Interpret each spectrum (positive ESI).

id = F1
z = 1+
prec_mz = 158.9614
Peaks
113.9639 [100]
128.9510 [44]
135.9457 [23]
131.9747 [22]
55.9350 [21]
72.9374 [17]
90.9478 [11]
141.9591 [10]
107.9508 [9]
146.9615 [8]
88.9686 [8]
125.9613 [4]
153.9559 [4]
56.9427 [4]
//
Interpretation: Likely inorganic or metal-containing ion. (p = 0.80). Retention time: 36 s.

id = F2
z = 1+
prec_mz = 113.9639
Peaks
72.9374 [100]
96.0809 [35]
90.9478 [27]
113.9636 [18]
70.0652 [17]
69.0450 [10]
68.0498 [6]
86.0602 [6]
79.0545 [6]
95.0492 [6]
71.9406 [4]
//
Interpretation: Likely iron adduct ion: FeC2H4NO+. (p = 0.97). Retention time: 37 s.

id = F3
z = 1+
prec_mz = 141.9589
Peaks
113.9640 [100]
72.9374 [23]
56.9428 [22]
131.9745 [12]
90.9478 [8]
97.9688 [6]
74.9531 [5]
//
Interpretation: Likely inorganic or metal-containing ion. (p = 0.80). Retention time: 41 s.

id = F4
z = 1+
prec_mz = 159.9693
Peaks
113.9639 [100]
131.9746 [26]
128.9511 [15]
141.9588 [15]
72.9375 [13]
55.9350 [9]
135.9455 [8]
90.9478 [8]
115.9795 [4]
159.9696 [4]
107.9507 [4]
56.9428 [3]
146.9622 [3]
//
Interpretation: Likely inorganic or metal-containing ion. (p = 0.80). Retention time: 52 s.

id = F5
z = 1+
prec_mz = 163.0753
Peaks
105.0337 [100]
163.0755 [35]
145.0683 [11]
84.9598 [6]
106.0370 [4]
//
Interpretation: Composition C10H11O2+; not identified further. A better scan would help confirm this. (p = 0.98). Retention time: 58 s.
Structure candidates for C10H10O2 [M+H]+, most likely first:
Allyl benzoate, C=CCOC(=O)c1ccccc1, p=43%
Benzoylacetone, CC(=O)CC(=O)c1ccccc1, p=16%
none of these, p=41%

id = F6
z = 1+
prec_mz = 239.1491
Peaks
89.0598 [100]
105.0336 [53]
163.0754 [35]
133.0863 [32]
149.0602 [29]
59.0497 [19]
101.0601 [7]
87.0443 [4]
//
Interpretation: Fragment formulas: 105.0336 C7H5O+, 89.0598 C4H9O2+. [M+H]+ of C10H22O6; best candidate, uncertain: pentaethylene glycol, OCCOCCOCCOCCOCCO. (p = 0.52). Retention time: 60 s.
Structure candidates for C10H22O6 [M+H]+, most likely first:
pentaethylene glycol, OCCOCCOCCOCCOCCO, p=52%
none of these, p=48%

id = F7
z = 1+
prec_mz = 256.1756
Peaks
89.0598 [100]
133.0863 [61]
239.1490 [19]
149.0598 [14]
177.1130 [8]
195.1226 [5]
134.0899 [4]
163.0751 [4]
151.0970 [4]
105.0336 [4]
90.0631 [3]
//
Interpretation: Losses from the precursor: NH3 to 239.1490. Peaks explained: 239.1490 C10H23O6+, 195.1226 C8H19O5+, 177.1130 C8H17O4+, 133.0863 C6H13O3+, 89.0598 C4H9O2+. Likely pentaethylene glycol, OCCOCCOCCOCCOCCO (C10H22O6, [M+NH4]+). Likely class: Organooxygen compounds. (p = 0.89). Retention time: 61 s.
Structure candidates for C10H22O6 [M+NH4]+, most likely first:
pentaethylene glycol, OCCOCCOCCOCCOCCO, p=89%
none of these, p=11%

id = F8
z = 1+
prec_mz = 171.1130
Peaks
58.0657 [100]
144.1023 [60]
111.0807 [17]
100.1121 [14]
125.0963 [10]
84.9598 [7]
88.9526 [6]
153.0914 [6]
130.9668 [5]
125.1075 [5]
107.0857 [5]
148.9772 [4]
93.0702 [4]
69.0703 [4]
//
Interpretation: Losses from the precursor: HCN to 144.1023. C8H15N2O2+; most likely C8H14N2O2 as [M+H]+. No structure assigned. Likely class: Carboxylic acids and derivatives. (p = 0.87). Retention time: 64 s.

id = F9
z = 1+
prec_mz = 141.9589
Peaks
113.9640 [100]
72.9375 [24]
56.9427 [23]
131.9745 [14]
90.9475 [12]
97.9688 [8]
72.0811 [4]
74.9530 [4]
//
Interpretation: Likely inorganic or metal-containing ion. (p = 0.80). Retention time: 72 s.

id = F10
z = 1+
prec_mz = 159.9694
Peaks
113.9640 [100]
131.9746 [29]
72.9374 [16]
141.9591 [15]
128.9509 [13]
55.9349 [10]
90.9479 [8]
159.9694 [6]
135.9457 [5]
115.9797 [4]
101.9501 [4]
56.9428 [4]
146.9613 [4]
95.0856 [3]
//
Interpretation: Likely inorganic or metal-containing ion. (p = 0.80). Retention time: 72 s.

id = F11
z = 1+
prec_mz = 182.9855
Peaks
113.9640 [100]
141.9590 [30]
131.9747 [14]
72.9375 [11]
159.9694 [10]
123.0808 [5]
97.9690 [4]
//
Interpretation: Likely inorganic or metal-containing ion. (p = 0.80). Retention time: 83 s.

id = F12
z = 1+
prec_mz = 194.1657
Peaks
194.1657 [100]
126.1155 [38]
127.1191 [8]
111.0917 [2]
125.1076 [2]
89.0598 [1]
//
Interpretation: Ion formula probably C11H20N3+. This ion alone may not settle the call. (p = 0.54). Retention time: 83 s.

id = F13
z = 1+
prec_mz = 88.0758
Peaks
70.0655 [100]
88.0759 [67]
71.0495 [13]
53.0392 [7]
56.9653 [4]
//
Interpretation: Losses from the precursor: NH3 to 71.0495, H2O to 70.0655. C4H10NO+; most likely C4H9NO as [M+H]+. No structure assigned. A better scan would help confirm this. (p = 0.89). Retention time: 87 s.
Structure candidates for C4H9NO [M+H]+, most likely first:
3-iminobutan-2-ol, CC(=N)C(C)O, p=12%
4-iminobutan-2-ol, CC(O)CC=N, p=7%
4-iminobutan-1-ol, N=CCCCO, p=5%
none of these, p=76%

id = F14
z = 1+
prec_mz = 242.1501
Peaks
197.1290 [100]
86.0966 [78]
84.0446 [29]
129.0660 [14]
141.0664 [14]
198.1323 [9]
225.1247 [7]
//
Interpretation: Losses from the precursor: CH3NO to 197.1290. Tentatively CC(C)CC1NC(=O)C(CCC(N)=O)NC1=O or a related isomer (C11H19N3O3, [M+H]+). Likely class: Carboxylic acids and derivatives. (p = 0.51). Retention time: 89 s.
Structure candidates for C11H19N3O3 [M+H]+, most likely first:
CC(C)CC1NC(=O)C(CCC(N)=O)NC1=O, p=51%
CC(C)CC(NC(=O)C1CCC(=O)N1)C(N)=O, p=14%
none of these, p=35%

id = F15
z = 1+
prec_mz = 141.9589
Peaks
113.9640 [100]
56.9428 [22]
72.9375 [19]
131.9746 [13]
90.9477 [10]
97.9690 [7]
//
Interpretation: Likely inorganic or metal-containing ion. (p = 0.80). Retention time: 93 s.

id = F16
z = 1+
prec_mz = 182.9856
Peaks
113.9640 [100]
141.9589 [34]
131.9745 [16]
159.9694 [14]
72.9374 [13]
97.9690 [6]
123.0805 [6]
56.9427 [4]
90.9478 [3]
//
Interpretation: Likely inorganic or metal-containing ion. (p = 0.80). Retention time: 103 s.

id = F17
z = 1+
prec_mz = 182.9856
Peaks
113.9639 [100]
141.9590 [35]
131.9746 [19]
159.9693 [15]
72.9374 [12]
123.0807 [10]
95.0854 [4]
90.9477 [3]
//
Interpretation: Likely inorganic or metal-containing ion. (p = 0.80). Retention time: 124 s.

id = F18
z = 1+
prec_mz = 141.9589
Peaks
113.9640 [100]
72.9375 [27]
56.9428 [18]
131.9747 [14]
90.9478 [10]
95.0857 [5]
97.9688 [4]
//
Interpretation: Likely inorganic or metal-containing ion. (p = 0.80). Retention time: 129 s.

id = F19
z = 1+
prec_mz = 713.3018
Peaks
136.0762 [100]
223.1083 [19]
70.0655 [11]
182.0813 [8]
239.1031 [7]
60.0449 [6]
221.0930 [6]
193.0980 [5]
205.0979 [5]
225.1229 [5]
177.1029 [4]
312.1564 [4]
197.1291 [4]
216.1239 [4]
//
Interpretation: Low-mass fragments fit 136.0762 C8H10NO+, 70.0655 C4H8N+, 60.0449 C2H6NO+. No confident formula. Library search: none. Retention time: 175 s.

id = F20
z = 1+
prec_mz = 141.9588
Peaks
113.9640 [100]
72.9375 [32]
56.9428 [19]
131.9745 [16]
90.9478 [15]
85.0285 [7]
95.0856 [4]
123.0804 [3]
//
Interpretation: Likely inorganic or metal-containing ion. (p = 0.80). Retention time: 177 s.

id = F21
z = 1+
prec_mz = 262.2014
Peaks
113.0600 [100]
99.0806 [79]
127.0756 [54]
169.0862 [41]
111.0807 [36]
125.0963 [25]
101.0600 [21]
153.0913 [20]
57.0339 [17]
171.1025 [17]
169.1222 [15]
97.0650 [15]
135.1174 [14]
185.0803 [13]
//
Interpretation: Main product ions: 127.0756 C7H11O2+, 113.0600 C6H9O2+, 111.0807 C7H11O+, 99.0806 C6H11O+. C13H28NO4+; most likely C13H24O4 as [M+NH4]+. No structure assigned. (p = 0.82). Retention time: 185 s.

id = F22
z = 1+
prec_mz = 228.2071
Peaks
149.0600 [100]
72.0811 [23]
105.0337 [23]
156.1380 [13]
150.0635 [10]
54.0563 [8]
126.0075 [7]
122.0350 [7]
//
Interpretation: Ion formula probably C12H26N3O+. A better scan would help confirm this. Some main peaks are unassigned, so the spectrum may be mixed. Retention time: 193 s.

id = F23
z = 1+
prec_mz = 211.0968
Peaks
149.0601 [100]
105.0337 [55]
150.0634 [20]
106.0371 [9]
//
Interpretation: Likely 2-(2-Hydroxyethoxy)ethyl benzoate, O=C(OCCOCCO)c1ccccc1 (C11H14O4, [M+H]+). Likely class: Benzene and substituted derivatives. (p = 0.76). Retention time: 194 s.
Structure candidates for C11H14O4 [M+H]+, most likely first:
2-(2-Hydroxyethoxy)ethyl benzoate, O=C(OCCOCCO)c1ccccc1, p=76%
none of these, p=24%

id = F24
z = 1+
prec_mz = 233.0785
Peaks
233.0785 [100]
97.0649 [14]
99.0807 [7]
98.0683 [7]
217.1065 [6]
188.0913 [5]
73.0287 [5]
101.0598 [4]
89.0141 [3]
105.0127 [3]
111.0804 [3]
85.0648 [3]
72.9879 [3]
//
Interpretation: [M+Na]+ of C11H14O4; best candidate, uncertain: 2-(2-Hydroxyethoxy)ethyl benzoate, O=C(OCCOCCO)c1ccccc1. Likely class: Benzene and substituted derivatives. This ion alone may not settle the call. (p = 0.57). Retention time: 194 s.

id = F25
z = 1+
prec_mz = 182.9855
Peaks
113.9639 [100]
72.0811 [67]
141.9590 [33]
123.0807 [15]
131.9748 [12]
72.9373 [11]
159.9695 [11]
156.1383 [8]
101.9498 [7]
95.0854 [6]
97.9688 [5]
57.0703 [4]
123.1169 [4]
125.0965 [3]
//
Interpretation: Likely iron adduct ion: FeC5H7N2O2+. (p = 0.82). Retention time: 197 s.

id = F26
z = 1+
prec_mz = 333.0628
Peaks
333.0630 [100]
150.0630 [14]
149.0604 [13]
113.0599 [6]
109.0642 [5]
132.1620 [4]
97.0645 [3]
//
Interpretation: Likely Sulfadimethoxine, COc1cc(NS(=O)(=O)c2ccc(N)cc2)nc(OC)n1 (C12H14N4O4S, [M+Na]+). Likely class: Benzene and substituted derivatives. This ion alone may not settle the call. (p = 0.74). Retention time: 205 s.

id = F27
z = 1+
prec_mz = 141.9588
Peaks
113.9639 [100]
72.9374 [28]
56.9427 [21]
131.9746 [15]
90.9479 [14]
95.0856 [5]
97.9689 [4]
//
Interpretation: Likely iron adduct ion: FeC3H4NO2+. (p = 0.97). Retention time: 207 s.

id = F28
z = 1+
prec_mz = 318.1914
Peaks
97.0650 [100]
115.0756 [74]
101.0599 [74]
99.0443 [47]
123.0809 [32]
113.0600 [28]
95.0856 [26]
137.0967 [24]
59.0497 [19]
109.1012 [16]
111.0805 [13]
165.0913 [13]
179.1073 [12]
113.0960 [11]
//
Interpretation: Assigned ions: 115.0756 C6H11O2+, 101.0599 C5H9O2+, 99.0443 C5H7O2+, 97.0650 C6H9O+. C15H28NO6+; most likely C15H24O6 as [M+NH4]+. No structure assigned. (p = 0.89). Retention time: 211 s.
Structure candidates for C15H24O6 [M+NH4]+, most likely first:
CC=COC1C(C2COC(C)(C)O2)OC2OC(C)(C)OC21, p=11%
none of these, p=89%

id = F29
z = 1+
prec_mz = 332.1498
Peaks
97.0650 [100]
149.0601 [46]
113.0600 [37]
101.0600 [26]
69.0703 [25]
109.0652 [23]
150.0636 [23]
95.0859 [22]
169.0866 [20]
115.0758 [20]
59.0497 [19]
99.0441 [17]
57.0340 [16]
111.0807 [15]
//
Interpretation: Ion formula probably C18H22NO5+. (p = 0.59). Retention time: 224 s.

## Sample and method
Source: Homo sapiens
Acquired on: Q Exactive
This injection: method: C18 LC-MS/MS positive mode DDA, Q Exactive; material: tooth crown (enamel and dentin); treatment: no bleaching (control)
Data set: phase 3 300 human teeth samples
